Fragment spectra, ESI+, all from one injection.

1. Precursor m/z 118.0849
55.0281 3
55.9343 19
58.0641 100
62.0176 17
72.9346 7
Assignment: Ion formula probably C5H12NO2+. Confidence 0.89. RT 0.0 min.
Peaks:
58.0641: C3H8N+

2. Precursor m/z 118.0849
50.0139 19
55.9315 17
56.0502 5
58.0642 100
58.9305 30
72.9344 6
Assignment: Ion formula probably C5H12NO2+. Class: Carboxylic acids and derivatives. Confidence 0.89. RT 0.1 min.
Peaks:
56.0502: C3H6N+
58.0642: C3H8N+

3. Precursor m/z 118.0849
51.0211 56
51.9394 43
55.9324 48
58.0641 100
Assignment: Ion formula probably C5H12NO2+. Confidence 0.52. RT 0.2 min.
Peaks:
51.0211: C4H3+
58.0641: C3H8N+

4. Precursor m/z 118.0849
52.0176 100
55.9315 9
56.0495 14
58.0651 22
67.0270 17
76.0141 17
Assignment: Ion formula probably C5H12NO2+. Confidence 0.88. RT 0.4 min.
Peaks:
52.0176: C3H2N+
56.0495: C3H6N+
58.0651: C3H8N+

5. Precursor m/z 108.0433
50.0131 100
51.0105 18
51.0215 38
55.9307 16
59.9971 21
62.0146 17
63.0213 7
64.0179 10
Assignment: Composition C6H6NO+; not identified further. A better scan would help confirm this. Some main peaks are unassigned, so the spectrum may be mixed. RT 0.4 min.

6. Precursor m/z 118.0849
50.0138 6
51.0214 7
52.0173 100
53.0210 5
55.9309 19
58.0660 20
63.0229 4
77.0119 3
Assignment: Ion formula probably C5H12NO2+. Confidence 0.60. RT 0.4 min.
Peaks:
51.0214: C4H3+
52.0173: C3H2N+
58.0660: C3H8N+

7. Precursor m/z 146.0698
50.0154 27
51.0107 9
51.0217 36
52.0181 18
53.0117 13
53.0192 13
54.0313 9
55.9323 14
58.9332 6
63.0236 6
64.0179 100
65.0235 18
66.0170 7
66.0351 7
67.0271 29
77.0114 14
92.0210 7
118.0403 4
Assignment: Fragments with one fitting formula: 66.0351 C4H4N+, 63.0236 C5H3+, 53.0117 C2HN2+, 52.0181 C3H2N+. Formula candidates: C8H8N3+ (score 0.50, explains 56%). RT 0.4 min.

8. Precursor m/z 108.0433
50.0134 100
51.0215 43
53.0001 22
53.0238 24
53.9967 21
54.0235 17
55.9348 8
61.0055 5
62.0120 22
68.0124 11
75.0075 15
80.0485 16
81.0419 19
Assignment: Ion C6H6NO+, likely [M+H]+ of C6H5NO; structure open. A better scan would help confirm this. Confidence 0.92. RT 0.4 min.
Peaks:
51.0215: C4H3+
53.9967: C2NO+
68.0124: C3H2NO+
80.0485: C5H6N+
Possible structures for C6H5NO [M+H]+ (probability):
5-methylidenepyridin-2-one, C=C1C=CC(=O)N=C1: 8%
3-methylidenepyridin-2-one, C=C1C=CC=NC1=O: 4%
1,4-benzoquinone imine, N=C1C=CC(=O)C=C1: 3%
none of these: 85%

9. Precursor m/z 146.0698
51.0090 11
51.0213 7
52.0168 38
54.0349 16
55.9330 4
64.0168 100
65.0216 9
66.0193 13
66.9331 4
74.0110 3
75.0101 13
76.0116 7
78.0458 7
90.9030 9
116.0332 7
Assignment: Formula candidates: C8H8N3+ (score 0.79, explains 60%). Top candidate: [M+H]+ of C8H7N3. Assuming C8H8N3+: fragments: 64.0168 C4H2N+, 54.0349 C3H4N+, 52.0168 C3H2N+, 51.0213 C4H3+. RT 0.4 min.

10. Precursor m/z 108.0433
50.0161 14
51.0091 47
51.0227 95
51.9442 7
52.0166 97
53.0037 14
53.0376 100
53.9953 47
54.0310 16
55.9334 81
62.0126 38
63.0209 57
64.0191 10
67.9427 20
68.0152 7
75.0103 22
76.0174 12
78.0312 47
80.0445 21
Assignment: Ion C6H6NO+, likely [M+H]+ of C6H5NO; structure open. A better scan would help confirm this. Confidence 0.85. RT 0.4 min.
Peaks:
51.0227: C4H3+
52.0166: C3H2N+
53.0037: C3HO+
53.0376: C4H5+

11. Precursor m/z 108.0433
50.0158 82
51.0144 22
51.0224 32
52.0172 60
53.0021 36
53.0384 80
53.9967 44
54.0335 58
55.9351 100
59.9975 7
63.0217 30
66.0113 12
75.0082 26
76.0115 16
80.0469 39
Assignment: Ion C6H6NO+, likely [M+H]+ of C6H5NO; structure open. Confidence 0.78. RT 0.4 min.
Peaks:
51.0224: C4H3+
52.0172: C3H2N+
53.0021: C3HO+
53.0384: C4H5+
53.9967: C2NO+
54.0335: C3H4N+
63.0217: C5H3+
Possible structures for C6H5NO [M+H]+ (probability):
C=C1C=CN=CC1=O (in silico): 5%
5-methylidenepyridin-2-one, C=C1C=CC(=O)N=C1: 5%
Pyridine-3-carbaldehyde, O=Cc1cccnc1: 4%
none of these: 86%

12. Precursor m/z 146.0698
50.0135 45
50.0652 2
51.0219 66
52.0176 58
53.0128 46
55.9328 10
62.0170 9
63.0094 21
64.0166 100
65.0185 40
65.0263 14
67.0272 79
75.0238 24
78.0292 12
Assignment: Fragments with one fitting formula: 53.0128 C2HN2+, 52.0176 C3H2N+. RT 0.4 min.

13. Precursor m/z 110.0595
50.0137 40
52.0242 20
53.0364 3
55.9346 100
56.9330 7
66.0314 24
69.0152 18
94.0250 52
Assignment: Composition C6H8NO+; not identified further. A better scan would help confirm this. Some main peaks are unassigned, so the spectrum may be mixed. RT 0.4 min.

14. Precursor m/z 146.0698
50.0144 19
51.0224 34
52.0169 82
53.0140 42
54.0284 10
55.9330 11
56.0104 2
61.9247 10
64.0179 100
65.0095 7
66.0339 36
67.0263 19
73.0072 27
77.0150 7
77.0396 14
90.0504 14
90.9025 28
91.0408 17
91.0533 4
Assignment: Formula candidates: C8H8N3+ (score 0.79, explains 66%). Top candidate: [M+H]+ of C8H7N3. Assuming C8H8N3+: peaks explained: 77.0396 C6H5+, 66.0339 C4H4N+, 64.0179 C4H2N+, 53.0140 C2HN2+, 52.0169 C3H2N+, 51.0224 C4H3+. RT 0.5 min.

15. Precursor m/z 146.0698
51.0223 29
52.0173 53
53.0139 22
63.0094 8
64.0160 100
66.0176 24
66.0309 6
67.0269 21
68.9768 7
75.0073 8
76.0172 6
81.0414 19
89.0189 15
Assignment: Fragments with one fitting formula: 75.0073 C2H3O3+, 53.0139 C2HN2+, 52.0173 C3H2N+. RT 0.5 min.

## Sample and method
Sample origin: Antarctic bacteria
MS platform: Agilent QTOF
Study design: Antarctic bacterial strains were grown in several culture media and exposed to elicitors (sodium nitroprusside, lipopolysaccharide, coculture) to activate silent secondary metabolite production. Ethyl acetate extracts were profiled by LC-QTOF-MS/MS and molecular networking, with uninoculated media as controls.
Medium: M2
Study: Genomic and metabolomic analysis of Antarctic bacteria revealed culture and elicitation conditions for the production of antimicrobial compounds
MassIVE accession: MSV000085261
